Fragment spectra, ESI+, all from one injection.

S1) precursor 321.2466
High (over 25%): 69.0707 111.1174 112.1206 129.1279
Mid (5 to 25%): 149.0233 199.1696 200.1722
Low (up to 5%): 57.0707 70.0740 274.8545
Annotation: C16H34NO5+; most likely C16H30O5 as [M+NH4]+. No structure assigned. The selected precursor is its M+1 isotope peak. The spectrum may be mixed. tR 13.8 min. Energy setting: 30.

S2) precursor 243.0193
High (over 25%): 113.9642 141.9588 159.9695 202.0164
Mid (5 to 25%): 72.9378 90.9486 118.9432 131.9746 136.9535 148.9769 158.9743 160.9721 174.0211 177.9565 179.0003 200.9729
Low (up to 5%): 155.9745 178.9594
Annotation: Likely inorganic or metal-containing ion. tR 14.0 min. Energy setting: 30.

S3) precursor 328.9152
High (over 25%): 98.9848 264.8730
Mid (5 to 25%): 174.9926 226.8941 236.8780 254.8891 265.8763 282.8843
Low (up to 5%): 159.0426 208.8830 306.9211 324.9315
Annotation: Likely inorganic or metal-containing ion. tR 14.0 min. Energy setting: 30.

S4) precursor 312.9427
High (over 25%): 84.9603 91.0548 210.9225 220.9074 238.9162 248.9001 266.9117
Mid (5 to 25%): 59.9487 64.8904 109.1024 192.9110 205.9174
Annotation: Likely inorganic or metal-containing ion. tR 14.0 min. Energy setting: 30.

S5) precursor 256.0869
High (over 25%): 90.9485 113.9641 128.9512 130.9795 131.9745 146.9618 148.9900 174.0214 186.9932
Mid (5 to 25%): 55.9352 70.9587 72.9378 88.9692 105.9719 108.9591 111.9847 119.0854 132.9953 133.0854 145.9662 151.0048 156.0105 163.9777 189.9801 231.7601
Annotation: Likely iron adduct ion: FeC10H20N2O2+. tR 14.1 min. Energy setting: 30.

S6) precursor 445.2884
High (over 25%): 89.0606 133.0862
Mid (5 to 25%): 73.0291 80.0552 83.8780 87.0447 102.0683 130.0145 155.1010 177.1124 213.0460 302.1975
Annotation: No confident match or formula. tR 14.1 min. Energy setting: 30.

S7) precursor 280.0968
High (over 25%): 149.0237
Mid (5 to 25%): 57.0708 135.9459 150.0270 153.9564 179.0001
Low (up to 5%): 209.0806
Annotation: Ranked ion formulas (unconfirmed): C17H14NO3+ 0.34. The spectrum may be mixed. tR 14.2 min. Energy setting: 30.

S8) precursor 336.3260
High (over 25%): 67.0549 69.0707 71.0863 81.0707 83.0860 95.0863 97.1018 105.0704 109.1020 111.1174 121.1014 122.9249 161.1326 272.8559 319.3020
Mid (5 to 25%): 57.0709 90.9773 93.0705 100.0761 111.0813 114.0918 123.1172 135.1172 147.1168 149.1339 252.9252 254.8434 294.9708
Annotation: A weak lead: FA 22:2 amide, C22H41NO, [M+H]+. tR 14.3 min. Energy setting: 30.

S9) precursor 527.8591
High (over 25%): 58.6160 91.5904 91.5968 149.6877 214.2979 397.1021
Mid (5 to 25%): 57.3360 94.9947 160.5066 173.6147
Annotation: Likely inorganic or metal-containing ion. This scan alone may not settle the call. tR 14.3 min. Energy setting: 30.

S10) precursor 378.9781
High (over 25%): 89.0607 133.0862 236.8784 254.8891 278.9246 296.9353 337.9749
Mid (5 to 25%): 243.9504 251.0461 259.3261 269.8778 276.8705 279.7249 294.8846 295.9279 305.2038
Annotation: Likely inorganic or metal-containing ion. The spectrum may be mixed. tR 14.3 min. Energy setting: 30.

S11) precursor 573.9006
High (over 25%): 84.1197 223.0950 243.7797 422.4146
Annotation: Likely inorganic or metal-containing ion. This scan alone may not settle the call. tR 14.4 min. Energy setting: 30.

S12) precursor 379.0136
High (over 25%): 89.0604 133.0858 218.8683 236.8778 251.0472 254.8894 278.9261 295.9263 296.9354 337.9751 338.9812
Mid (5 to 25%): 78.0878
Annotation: Likely inorganic or metal-containing ion. tR 14.5 min. Energy setting: 30.

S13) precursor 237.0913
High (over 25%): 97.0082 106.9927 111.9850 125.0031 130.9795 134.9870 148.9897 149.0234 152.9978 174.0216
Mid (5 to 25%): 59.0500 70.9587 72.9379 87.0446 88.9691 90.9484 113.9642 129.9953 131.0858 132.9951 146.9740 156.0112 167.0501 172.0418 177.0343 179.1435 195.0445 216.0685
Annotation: No confident match or formula. The spectrum may be mixed. tR 14.5 min. Energy setting: 30.

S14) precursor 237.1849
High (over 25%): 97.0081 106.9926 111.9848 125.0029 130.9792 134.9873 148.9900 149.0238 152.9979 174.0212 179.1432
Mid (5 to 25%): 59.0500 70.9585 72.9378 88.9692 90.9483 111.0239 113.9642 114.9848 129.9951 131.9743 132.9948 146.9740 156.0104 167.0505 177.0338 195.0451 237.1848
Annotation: Ion formula probably C15H25O2+. The call may need more than this one scan. Some main peaks are unassigned, so the spectrum may be mixed. The spectrum may be mixed. tR 14.5 min. Energy setting: 30.

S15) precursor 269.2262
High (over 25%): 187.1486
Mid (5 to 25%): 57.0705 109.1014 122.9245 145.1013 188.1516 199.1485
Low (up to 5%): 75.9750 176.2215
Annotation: Ion formula probably C20H29+. tR 14.7 min. Energy setting: 30.
Structure candidates for C20H28 [M+H]+, most likely first: CC=C(C)C=CC(=CC)c1ccc(C(C)CCC)cc1 0.09; CCc1c(C)ccc2c1CCC1C(C)(C)C=CCC21C 0.05; not listed 0.86

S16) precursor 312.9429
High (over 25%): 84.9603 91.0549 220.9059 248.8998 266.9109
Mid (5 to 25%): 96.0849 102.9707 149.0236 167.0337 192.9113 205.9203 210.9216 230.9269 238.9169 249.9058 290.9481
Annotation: Likely inorganic or metal-containing ion. tR 14.8 min. Energy setting: 30.

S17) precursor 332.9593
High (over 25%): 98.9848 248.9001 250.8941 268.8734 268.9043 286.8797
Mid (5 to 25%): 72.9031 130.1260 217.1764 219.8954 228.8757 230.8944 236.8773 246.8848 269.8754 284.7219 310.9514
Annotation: Likely inorganic or metal-containing ion. tR 14.8 min. Energy setting: 30.

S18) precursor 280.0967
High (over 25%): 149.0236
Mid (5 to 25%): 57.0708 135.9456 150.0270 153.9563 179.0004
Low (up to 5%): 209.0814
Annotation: Ion formula probably C17H14NO3+. The call may need more than this one scan. The spectrum may be mixed. tR 14.8 min. Energy setting: 30.

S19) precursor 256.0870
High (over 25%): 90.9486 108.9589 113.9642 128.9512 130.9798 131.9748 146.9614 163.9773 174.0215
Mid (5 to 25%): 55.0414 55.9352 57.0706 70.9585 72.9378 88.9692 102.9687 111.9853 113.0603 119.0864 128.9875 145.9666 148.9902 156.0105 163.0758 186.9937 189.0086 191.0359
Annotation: Likely iron adduct ion: FeC10H20N2O2+. tR 14.9 min. Energy setting: 30.

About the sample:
Organism listed for the study: Reticulitermes speratus
MS platform: Q Exactive
This injection: organism: Reticulitermes speratus; isolate: KF_MT548; tissue: King food
Accession: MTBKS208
